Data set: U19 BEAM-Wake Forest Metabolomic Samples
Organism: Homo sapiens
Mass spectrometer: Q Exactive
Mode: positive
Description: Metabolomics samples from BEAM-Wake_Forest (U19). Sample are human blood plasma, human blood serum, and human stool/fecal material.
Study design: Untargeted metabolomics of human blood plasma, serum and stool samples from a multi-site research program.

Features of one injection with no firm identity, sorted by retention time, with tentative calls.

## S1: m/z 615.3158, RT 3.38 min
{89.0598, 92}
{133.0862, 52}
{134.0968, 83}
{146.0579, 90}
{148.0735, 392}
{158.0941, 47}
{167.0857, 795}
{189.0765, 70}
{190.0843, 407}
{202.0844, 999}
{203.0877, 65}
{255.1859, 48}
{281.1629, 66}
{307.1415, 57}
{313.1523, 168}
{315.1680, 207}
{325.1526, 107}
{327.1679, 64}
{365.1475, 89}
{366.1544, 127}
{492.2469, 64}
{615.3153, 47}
[M+Na]+ of C33H44N4O6; best candidate, uncertain: Urobilinogen, CCC1=C(C)C(Cc2[nH]c(Cc3[nH]c(CC4NC(=O)C(C)=C4CC)c(C)c3CCC(=O)O)c(CCC(=O)O)c2C)NC1=O. (p = 0.61).
Peaks:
- 615.3153 C33H44N4NaO6+ precursor
- 492.2469 C26H35N3NaO5+ (loss of C7H9NO)
- 365.1475 C19H22N2NaO4+
- 327.1679 C17H24N2NaO3+
- 325.1526 C17H22N2NaO3+
- 315.1680 C16H24N2NaO3+
- 313.1523 C16H22N2NaO3+
- 307.1415 C17H20N2NaO2+
- 281.1629 C16H22N2NaO+
- 255.1859 C17H23N2+
- 202.0844 C10H13NNaO2+
- 190.0843 C9H13NNaO2+
- 167.0857 C13H11+
- 158.0941 C9H13NNa+
- 148.0735 C7H11NNaO+
- 146.0579 C7H9NNaO+
- 134.0968 C9H12N+
Chance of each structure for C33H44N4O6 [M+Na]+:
- Urobilinogen, CCC1=C(C)C(Cc2[nH]c(Cc3[nH]c(CC4NC(=O)C(C)=C4CC)c(C)c3CCC(=O)O)c(CCC(=O)O)c2C)NC1=O: 0.61
- CCC1=C(C)C(Cc2[nH]c(Cc3[nH]c(CC4NC(=O)C(CC)=C4C)c(C)c3CCC(=O)O)c(CCC(=O)O)c2C)NC1=O: 0.04
- not listed: 0.35

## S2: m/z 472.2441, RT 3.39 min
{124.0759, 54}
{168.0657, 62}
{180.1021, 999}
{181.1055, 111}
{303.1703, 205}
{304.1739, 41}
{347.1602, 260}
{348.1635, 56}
Likely formula C25H33N3O6 ([M+H]+, ion C25H34N3O6+). A better scan would help confirm this. (p = 0.75).
Peaks:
- 347.1602 C18H23N2O5+ (loss of C7H11NO)
- 303.1703 C17H23N2O3+ (loss of C8H11NO3)
- 180.1021 C10H14NO2+
- 168.0657 C8H10NO3+
- 124.0759 C7H10NO+

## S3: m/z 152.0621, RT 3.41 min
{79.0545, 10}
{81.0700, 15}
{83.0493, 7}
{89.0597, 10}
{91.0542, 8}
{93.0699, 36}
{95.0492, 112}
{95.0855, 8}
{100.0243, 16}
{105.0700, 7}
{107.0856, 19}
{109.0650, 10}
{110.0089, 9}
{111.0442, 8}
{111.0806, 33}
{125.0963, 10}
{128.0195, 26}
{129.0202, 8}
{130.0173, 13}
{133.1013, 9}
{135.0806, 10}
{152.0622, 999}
Small ions: 89.0597 C4H9O2+.

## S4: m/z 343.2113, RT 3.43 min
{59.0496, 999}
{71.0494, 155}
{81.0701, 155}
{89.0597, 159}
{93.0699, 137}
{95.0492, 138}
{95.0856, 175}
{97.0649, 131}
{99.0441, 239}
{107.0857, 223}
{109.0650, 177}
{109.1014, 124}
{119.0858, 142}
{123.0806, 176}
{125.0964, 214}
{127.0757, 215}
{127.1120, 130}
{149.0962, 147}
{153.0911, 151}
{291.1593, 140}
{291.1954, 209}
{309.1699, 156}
Ion formula probably C18H31O6+. (p = 0.78).
Peaks:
- 309.1699 C17H25O5+ (loss of CH6O)
- 291.1593 C17H23O4+ (loss of CH8O2)
- 153.0911 C9H13O2+ (loss of C9H18O4)
- 149.0962 C10H13O+ (loss of C8H18O5)
- 127.1120 C8H15O+
- 127.0757 C7H11O2+
- 125.0964 C8H13O+
- 123.0806 C8H11O+
- 119.0858 C9H11+
- 109.1014 C8H13+
- 109.0650 C7H9O+
- 107.0857 C8H11+
- 99.0441 C5H7O2+
- 97.0649 C6H9O+
- 95.0856 C7H11+
- 95.0492 C6H7O+
- 93.0699 C7H9+
- 89.0597 C4H9O2+
- 81.0701 C6H9+
- 71.0494 C4H7O+
- 59.0496 C3H7O+

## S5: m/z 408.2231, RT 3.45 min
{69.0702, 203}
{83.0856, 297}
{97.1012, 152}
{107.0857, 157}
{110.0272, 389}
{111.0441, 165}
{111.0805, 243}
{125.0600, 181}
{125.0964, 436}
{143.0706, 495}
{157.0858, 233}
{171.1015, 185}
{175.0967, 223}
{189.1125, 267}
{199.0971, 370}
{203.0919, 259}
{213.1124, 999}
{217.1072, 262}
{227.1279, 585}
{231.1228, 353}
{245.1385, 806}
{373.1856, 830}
Ion formula probably C18H34NO9+.
Peaks:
- 373.1856 C18H29O8+ (loss of H2O + NH3)
- 245.1385 C12H21O5+ (loss of C6H13NO4)
- 231.1228 C11H19O5+ (loss of C7H15NO4)
- 227.1279 C12H19O4+ (loss of C6H15NO5)
- 217.1072 C10H17O5+ (loss of C8H17NO4)
- 213.1124 C11H17O4+ (loss of C7H17NO5)
- 203.0919 C9H15O5+
- 199.0971 C10H15O4+
- 189.1125 C9H17O4+
- 175.0967 C8H15O4+
- 171.1015 C9H15O3+
- 157.0858 C8H13O3+
- 143.0706 C7H11O3+
- 125.0964 C8H13O+
- 125.0600 C7H9O2+
- 111.0805 C7H11O+
- 111.0441 C6H7O2+
- 107.0857 C8H11+
- 97.1012 C7H13+
- 83.0856 C6H11+
- 69.0702 C5H9+

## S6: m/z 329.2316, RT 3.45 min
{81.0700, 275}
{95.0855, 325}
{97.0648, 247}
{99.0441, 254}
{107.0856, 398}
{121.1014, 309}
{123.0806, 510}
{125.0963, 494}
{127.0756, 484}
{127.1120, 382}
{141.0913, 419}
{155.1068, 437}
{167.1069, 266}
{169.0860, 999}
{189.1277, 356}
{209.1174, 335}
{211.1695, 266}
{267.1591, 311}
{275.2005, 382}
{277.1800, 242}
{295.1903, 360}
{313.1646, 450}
Ion formula probably C18H33O5+. (p = 0.87).
Peaks:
- 295.1903 C17H27O4+ (loss of CH6O)
- 277.1800 C17H25O3+ (loss of CH8O2)
- 275.2005 C18H27O2+ (loss of 3 H2O)
- 267.1591 C15H23O4+ (loss of C3H10O)
- 211.1695 C13H23O2+ (loss of C5H10O3)
- 169.0860 C9H13O3+ (loss of C9H20O2)
- 167.1069 C10H15O2+ (loss of C8H18O3)
- 155.1068 C9H15O2+ (loss of C9H18O3)
- 141.0913 C8H13O2+ (loss of C10H20O3)
- 127.1120 C8H15O+
- 127.0756 C7H11O2+
- 125.0963 C8H13O+
- 123.0806 C8H11O+
- 121.1014 C9H13+
- 107.0856 C8H11+
- 99.0441 C5H7O2+
- 97.0648 C6H9O+
- 95.0855 C7H11+
- 81.0700 C6H9+

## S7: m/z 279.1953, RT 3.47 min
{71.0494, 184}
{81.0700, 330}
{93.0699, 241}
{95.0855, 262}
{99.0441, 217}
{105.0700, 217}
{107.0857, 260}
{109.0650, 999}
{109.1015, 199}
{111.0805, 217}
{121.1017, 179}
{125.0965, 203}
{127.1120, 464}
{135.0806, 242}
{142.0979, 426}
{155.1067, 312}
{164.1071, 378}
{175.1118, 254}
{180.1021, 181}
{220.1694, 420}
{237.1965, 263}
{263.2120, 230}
Small ions: 155.1067 C9H15O2+, 135.0806 C9H11O+, 127.1120 C8H15O+, 125.0965 C8H13O+, 121.1017 C9H13+, 111.0805 C7H11O+, 109.1015 C8H13+, 109.0650 C7H9O+, 107.0857 C8H11+, 105.0700 C8H9+, 99.0441 C5H7O2+, 95.0855 C7H11+, 93.0699 C7H9+, 81.0700 C6H9+, 71.0494 C4H7O+.

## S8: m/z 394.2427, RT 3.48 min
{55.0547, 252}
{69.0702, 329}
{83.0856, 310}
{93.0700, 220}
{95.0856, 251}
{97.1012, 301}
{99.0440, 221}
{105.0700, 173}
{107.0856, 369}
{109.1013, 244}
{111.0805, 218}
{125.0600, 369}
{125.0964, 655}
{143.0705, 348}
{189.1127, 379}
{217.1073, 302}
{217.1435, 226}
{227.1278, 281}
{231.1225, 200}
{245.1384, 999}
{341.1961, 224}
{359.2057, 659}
Ion formula probably C18H36NO8+. Another ion of the same compound would help confirm this. (p = 0.70).
Peaks:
- 341.1961 C18H29O6+ (loss of 2 H2O + NH3)
- 245.1384 C12H21O5+ (loss of C6H15NO3)
- 231.1225 C11H19O5+ (loss of C7H17NO3)
- 217.1435 C11H21O4+ (loss of C7H15NO4)
- 217.1073 C10H17O5+ (loss of C8H19NO3)
- 189.1127 C9H17O4+
- 143.0705 C7H11O3+
- 125.0964 C8H13O+
- 125.0600 C7H9O2+
- 111.0805 C7H11O+
- 109.1013 C8H13+
- 107.0856 C8H11+
- 105.0700 C8H9+
- 99.0440 C5H7O2+
- 97.1012 C7H13+
- 95.0856 C7H11+
- 93.0700 C7H9+
- 83.0856 C6H11+
- 69.0702 C5H9+
- 55.0547 C4H7+

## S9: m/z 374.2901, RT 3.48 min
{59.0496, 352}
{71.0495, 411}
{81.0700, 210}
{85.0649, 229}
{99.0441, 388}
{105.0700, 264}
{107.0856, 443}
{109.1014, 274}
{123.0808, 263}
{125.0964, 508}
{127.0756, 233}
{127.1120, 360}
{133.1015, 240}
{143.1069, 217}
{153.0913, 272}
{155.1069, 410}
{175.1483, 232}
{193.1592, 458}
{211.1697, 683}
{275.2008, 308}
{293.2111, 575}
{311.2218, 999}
Ion formula C20H40NO5+; adduct and structure open. A better scan would help confirm this. (p = 0.95).
Peaks:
- 311.2218 C18H31O4+ (loss of C2H9NO)
- 293.2111 C18H29O3+ (loss of C2H11NO2)
- 275.2008 C18H27O2+ (loss of C2H13NO3)
- 211.1697 C13H23O2+ (loss of C7H17NO3)
- 193.1592 C13H21O+ (loss of C7H19NO4)
- 175.1483 C13H19+ (loss of C7H21NO5)
- 155.1069 C9H15O2+
- 153.0913 C9H13O2+
- 143.1069 C8H15O2+
- 133.1015 C10H13+
- 127.1120 C8H15O+
- 127.0756 C7H11O2+
- 125.0964 C8H13O+
- 123.0808 C8H11O+
- 109.1014 C8H13+
- 107.0856 C8H11+
- 105.0700 C8H9+
- 99.0441 C5H7O2+
- 85.0649 C5H9O+
- 81.0700 C6H9+
- 71.0495 C4H7O+
- 59.0496 C3H7O+

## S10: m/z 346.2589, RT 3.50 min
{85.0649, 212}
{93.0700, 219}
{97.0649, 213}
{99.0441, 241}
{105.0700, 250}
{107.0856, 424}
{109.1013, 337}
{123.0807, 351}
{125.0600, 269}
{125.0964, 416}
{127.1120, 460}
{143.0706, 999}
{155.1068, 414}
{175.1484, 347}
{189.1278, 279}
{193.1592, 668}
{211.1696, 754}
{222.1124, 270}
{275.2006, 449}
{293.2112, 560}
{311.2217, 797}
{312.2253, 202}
Likely formula C18H32O5 ([M+NH4]+, ion C18H36NO5+). (p = 0.90).
Peaks:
- 311.2217 C18H31O4+ (loss of H2O + NH3)
- 293.2112 C18H29O3+ (loss of 2 H2O + NH3)
- 275.2006 C18H27O2+ (loss of H9NO3)
- 211.1696 C13H23O2+ (loss of C5H13NO3)
- 189.1278 C13H17O+ (loss of C5H19NO4)
- 175.1484 C13H19+ (loss of C5H17NO5)
- 155.1068 C9H15O2+ (loss of C9H21NO3)
- 143.0706 C7H11O3+
- 127.1120 C8H15O+
- 125.0964 C8H13O+
- 125.0600 C7H9O2+
- 123.0807 C8H11O+
- 109.1013 C8H13+
- 107.0856 C8H11+
- 105.0700 C8H9+
- 99.0441 C5H7O2+
- 97.0649 C6H9O+
- 93.0700 C7H9+
- 85.0649 C5H9O+

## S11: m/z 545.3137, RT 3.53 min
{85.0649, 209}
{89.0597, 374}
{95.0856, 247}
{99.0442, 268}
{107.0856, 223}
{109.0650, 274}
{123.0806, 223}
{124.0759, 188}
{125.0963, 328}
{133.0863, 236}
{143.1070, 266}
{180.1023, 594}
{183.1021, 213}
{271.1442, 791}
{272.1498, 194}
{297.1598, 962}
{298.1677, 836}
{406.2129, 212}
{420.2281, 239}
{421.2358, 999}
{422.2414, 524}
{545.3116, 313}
Small ions: 143.1070 C8H15O2+, 133.0863 C6H13O3+, 125.0963 C8H13O+, 124.0759 C7H10NO+, 123.0806 C8H11O+, 109.0650 C7H9O+, 107.0856 C8H11+, 99.0442 C5H7O2+, 95.0856 C7H11+, 89.0597 C4H9O2+, 85.0649 C5H9O+.

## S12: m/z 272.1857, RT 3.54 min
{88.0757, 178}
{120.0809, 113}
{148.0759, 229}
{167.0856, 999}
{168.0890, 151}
Ion formula probably C14H26NO4+. Some main peaks are unassigned, so the spectrum may be mixed.

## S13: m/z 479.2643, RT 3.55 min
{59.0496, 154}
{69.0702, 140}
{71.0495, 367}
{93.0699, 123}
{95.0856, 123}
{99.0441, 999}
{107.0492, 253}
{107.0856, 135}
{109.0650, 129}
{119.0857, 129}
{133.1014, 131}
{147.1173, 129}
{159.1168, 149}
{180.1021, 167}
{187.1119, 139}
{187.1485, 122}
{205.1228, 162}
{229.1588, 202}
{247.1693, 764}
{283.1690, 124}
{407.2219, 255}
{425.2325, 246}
Likely formula C26H38O8 ([M+H]+, ion C26H39O8+). (p = 0.81).
Peaks:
- 425.2325 C26H33O5+ (loss of 3 H2O)
- 407.2219 C26H31O4+ (loss of H8O4)
- 283.1690 C19H23O2+ (loss of C7H16O6)
- 247.1693 C16H23O2+
- 229.1588 C16H21O+
- 205.1228 C13H17O2+
- 187.1485 C14H19+
- 187.1119 C13H15O+
- 159.1168 C12H15+
- 147.1173 C11H15+
- 133.1014 C10H13+
- 119.0857 C9H11+
- 109.0650 C7H9O+
- 107.0856 C8H11+
- 107.0492 C7H7O+
- 99.0441 C5H7O2+
- 95.0856 C7H11+
- 93.0699 C7H9+
- 71.0495 C4H7O+
- 69.0702 C5H9+
- 59.0496 C3H7O+

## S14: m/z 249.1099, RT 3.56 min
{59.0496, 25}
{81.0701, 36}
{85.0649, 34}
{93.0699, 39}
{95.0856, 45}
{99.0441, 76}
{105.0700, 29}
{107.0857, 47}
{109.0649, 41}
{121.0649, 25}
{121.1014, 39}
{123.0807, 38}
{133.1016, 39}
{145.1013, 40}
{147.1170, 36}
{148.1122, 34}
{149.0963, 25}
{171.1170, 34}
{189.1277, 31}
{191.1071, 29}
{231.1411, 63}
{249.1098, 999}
Likely formula C12H18O4 ([M+Na]+, ion C12H18NaO4+). A better scan would help confirm this. (p = 0.90).
Peaks:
- 249.1098 C12H18NaO4+ precursor
- 191.1071 C12H15O2+ (loss of H3NaO2)
- 149.0963 C10H13O+ (loss of C2H5NaO3)
- 147.1170 C11H15+ (loss of CH3NaO4)
- 145.1013 C11H13+ (loss of CH5NaO4)
- 133.1016 C10H13+ (loss of C2H5NaO4)
- 123.0807 C8H11O+ (loss of C4H7NaO3)
- 121.1014 C9H13+ (loss of C3H5NaO4)
- 121.0649 C8H9O+ (loss of C4H9NaO3)
- 109.0649 C7H9O+ (loss of C5H9NaO3)
- 107.0857 C8H11+ (loss of C4H7NaO4)
- 105.0700 C8H9+ (loss of C4H9NaO4)
- 99.0441 C5H7O2+ (loss of C7H11NaO2)
- 95.0856 C7H11+ (loss of C5H7NaO4)
- 93.0699 C7H9+ (loss of C5H9NaO4)
- 85.0649 C5H9O+ (loss of C7H9NaO3)
- 81.0701 C6H9+ (loss of C6H9NaO4)
- 59.0496 C3H7O+ (loss of C9H11NaO3)

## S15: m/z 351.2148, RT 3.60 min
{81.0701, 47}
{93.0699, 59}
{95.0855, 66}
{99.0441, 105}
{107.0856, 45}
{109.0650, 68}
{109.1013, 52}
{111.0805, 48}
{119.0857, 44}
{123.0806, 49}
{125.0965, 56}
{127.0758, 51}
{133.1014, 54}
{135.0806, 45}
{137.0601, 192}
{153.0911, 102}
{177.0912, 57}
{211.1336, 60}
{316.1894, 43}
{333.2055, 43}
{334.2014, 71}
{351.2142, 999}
Neutral losses: H2O to 333.2055. Small ions: 153.0911 C9H13O2+, 137.0601 C8H9O2+, 135.0806 C9H11O+, 133.1014 C10H13+, 127.0758 C7H11O2+, 125.0965 C8H13O+, 123.0806 C8H11O+, 119.0857 C9H11+, 111.0805 C7H11O+, 109.1013 C8H13+, 109.0650 C7H9O+, 107.0856 C8H11+, 99.0441 C5H7O2+, 95.0855 C7H11+, 93.0699 C7H9+, 81.0701 C6H9+.

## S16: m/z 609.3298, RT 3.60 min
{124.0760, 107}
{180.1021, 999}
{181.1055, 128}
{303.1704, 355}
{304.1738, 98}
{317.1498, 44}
Ion formula probably C33H45N4O7+. (p = 0.87).
Peaks:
- 317.1498 C17H21N2O4+
- 303.1704 C17H23N2O3+
- 180.1021 C10H14NO2+
- 124.0760 C7H10NO+

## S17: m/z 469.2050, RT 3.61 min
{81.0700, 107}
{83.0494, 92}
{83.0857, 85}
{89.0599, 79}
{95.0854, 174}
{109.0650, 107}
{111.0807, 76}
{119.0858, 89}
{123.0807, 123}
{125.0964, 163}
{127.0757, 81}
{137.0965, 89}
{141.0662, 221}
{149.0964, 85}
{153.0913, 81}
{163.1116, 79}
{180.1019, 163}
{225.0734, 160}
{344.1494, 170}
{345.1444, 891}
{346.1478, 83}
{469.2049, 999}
Ion formula probably C21H34NaO10+. Another ion of the same compound would help confirm this.

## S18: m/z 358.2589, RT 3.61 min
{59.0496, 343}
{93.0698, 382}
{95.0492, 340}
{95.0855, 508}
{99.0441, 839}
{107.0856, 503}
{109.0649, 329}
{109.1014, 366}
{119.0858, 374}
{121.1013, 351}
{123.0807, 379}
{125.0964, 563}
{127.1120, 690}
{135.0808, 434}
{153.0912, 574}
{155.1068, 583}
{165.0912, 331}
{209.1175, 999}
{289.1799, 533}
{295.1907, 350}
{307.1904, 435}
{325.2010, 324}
Ion formula probably C19H36NO5+. (p = 0.64).
Peaks:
- 295.1907 C17H27O4+ (loss of C2H9NO)
- 165.0912 C10H13O2+ (loss of C9H23NO3)
- 155.1068 C9H15O2+
- 153.0912 C9H13O2+
- 135.0808 C9H11O+
- 127.1120 C8H15O+
- 125.0964 C8H13O+
- 123.0807 C8H11O+
- 121.1013 C9H13+
- 119.0858 C9H11+
- 109.1014 C8H13+
- 109.0649 C7H9O+
- 107.0856 C8H11+
- 99.0441 C5H7O2+
- 95.0855 C7H11+
- 95.0492 C6H7O+
- 93.0698 C7H9+
- 59.0496 C3H7O+

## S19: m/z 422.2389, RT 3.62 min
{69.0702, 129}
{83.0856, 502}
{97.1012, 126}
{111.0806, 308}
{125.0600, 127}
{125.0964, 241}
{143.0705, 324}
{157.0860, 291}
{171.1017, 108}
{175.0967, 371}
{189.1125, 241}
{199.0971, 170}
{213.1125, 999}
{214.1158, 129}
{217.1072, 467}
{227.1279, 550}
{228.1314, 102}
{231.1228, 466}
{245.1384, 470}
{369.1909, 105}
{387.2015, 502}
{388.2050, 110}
Ion formula probably C19H36NO9+.
Peaks:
- 387.2015 C19H31O8+ (loss of H2O + NH3)
- 369.1909 C19H29O7+ (loss of 2 H2O + NH3)
- 245.1384 C12H21O5+ (loss of C7H15NO4)
- 231.1228 C11H19O5+ (loss of C8H17NO4)
- 227.1279 C12H19O4+ (loss of C7H17NO5)
- 217.1072 C10H17O5+
- 213.1125 C11H17O4+
- 199.0971 C10H15O4+
- 189.1125 C9H17O4+
- 175.0967 C8H15O4+
- 171.1017 C9H15O3+
- 157.0860 C8H13O3+
- 143.0705 C7H11O3+
- 125.0964 C8H13O+
- 125.0600 C7H9O2+
- 111.0806 C7H11O+
- 97.1012 C7H13+
- 83.0856 C6H11+
- 69.0702 C5H9+

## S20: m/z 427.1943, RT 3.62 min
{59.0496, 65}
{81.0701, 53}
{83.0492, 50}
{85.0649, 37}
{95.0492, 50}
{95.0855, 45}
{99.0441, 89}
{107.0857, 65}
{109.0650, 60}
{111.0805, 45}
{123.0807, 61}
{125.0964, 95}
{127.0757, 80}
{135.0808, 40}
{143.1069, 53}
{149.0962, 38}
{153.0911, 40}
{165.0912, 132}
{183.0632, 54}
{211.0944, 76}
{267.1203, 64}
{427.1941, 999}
Likely formula C19H32O9 ([M+Na]+, ion C19H32NaO9+). A better scan would help confirm this. (p = 0.77).
Peaks:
- 427.1941 C19H32NaO9+ precursor
- 267.1203 C12H20NaO5+ (loss of C7H12O4)
- 211.0944 C9H16NaO4+
- 183.0632 C7H12NaO4+
- 165.0912 C10H13O2+
- 153.0911 C9H13O2+
- 149.0962 C10H13O+
- 143.1069 C8H15O2+
- 135.0808 C9H11O+
- 127.0757 C7H11O2+
- 125.0964 C8H13O+
- 123.0807 C8H11O+
- 111.0805 C7H11O+
- 109.0650 C7H9O+
- 107.0857 C8H11+
- 99.0441 C5H7O2+
- 95.0855 C7H11+
- 95.0492 C6H7O+
- 85.0649 C5H9O+
- 83.0492 C5H7O+
- 81.0701 C6H9+
- 59.0496 C3H7O+

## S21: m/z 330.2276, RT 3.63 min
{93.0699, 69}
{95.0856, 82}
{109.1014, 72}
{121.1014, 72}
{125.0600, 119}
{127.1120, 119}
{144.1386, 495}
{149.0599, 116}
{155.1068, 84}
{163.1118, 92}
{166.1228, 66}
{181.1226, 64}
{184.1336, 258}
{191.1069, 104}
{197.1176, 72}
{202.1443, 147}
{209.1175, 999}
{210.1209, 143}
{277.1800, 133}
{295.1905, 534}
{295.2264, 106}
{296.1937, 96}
Ion formula C17H32NO5+; adduct and structure open. (p = 0.96).
Peaks:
- 295.1905 C17H27O4+ (loss of H2O + NH3)
- 277.1800 C17H25O3+ (loss of 2 H2O + NH3)
- 202.1443 C10H20NO3+ (loss of C7H12O2)
- 197.1176 C11H17O3+ (loss of C6H15NO2)
- 184.1336 C10H18NO2+ (loss of C7H14O3)
- 181.1226 C11H17O2+ (loss of C6H15NO3)
- 166.1228 C10H16NO+ (loss of C7H16O4)
- 163.1118 C11H15O+ (loss of C6H17NO4)
- 155.1068 C9H15O2+ (loss of C8H17NO3)
- 149.0599 C9H9O2+ (loss of C8H23NO3)
- 127.1120 C8H15O+
- 125.0600 C7H9O2+
- 121.1014 C9H13+
- 109.1014 C8H13+
- 95.0856 C7H11+
- 93.0699 C7H9+

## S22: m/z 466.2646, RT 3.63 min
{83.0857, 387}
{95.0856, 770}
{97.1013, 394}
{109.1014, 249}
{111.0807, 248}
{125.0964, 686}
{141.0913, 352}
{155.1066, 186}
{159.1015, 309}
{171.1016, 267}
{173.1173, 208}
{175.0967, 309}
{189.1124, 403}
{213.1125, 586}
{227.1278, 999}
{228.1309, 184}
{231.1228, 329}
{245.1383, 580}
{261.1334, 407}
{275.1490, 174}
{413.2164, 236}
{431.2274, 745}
Ion formula probably C21H40NO10+.
Peaks:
- 431.2274 C21H35O9+ (loss of H2O + NH3)
- 413.2164 C21H33O8+ (loss of 2 H2O + NH3)
- 275.1490 C13H23O6+ (loss of C8H17NO4)
- 261.1334 C12H21O6+
- 245.1383 C12H21O5+
- 231.1228 C11H19O5+
- 227.1278 C12H19O4+
- 213.1125 C11H17O4+
- 189.1124 C9H17O4+
- 175.0967 C8H15O4+
- 173.1173 C9H17O3+
- 171.1016 C9H15O3+
- 159.1015 C8H15O3+
- 155.1066 C9H15O2+
- 141.0913 C8H13O2+
- 125.0964 C8H13O+
- 111.0807 C7H11O+
- 109.1014 C8H13+
- 97.1013 C7H13+
- 95.0856 C7H11+
- 83.0857 C6H11+
